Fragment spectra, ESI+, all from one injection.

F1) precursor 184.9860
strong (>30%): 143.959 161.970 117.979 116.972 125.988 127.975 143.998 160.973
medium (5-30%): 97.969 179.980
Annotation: Likely inorganic or metal-containing ion. Estimated probability 0.80. It comes off at 600 s.

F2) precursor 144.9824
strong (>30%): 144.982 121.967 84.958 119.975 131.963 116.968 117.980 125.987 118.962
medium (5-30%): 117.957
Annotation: Likely inorganic or metal-containing ion. This scan alone may not settle the call. Estimated probability 0.76. It comes off at 599 s.

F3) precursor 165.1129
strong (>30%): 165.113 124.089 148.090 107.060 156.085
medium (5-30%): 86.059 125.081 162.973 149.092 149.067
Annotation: Tentative composition C8H13N4+. This scan alone may not settle the call. It comes off at 598 s.

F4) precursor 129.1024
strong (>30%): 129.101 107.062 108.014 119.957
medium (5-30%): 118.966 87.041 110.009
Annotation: Tentative composition C6H13N2O+. It comes off at 598 s.

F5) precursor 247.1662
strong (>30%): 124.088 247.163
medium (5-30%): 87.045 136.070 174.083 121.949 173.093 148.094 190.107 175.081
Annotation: Possibly a dimer of the ion at 124.088. By mass alone: 87.045 C4H7O2+. Ranked ion formulas (unconfirmed): C11H23N2O4+ 0.08. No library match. It comes off at 594 s.

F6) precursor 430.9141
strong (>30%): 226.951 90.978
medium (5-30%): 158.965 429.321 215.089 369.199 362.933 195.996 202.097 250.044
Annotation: Likely inorganic or metal-containing ion. This scan alone may not settle the call. Estimated probability 0.70. It comes off at 594 s.

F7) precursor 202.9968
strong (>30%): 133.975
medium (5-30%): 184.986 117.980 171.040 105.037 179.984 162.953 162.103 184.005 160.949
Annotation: Losses from the precursor: H2O to 184.986, C3H6 to 160.949. Formula: undetermined. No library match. It comes off at 599 s.

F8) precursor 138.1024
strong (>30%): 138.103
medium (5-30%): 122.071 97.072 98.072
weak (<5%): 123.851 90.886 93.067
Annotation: Tentative composition C7H12N3+. Estimated probability 0.78. It comes off at 596 s.
Fragment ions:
- 98.072: C4H8N3+ (C3H4 lost)
- 122.071: C6H8N3+ (CH4 lost)
- 138.103: C7H12N3+ precursor

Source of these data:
Source: Homo sapiens
MS platform: maXis (Bruker Daltonics maXis series)
Preparation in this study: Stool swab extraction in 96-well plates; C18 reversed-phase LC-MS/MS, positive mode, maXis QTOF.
This injection: material: human stool
Dataset: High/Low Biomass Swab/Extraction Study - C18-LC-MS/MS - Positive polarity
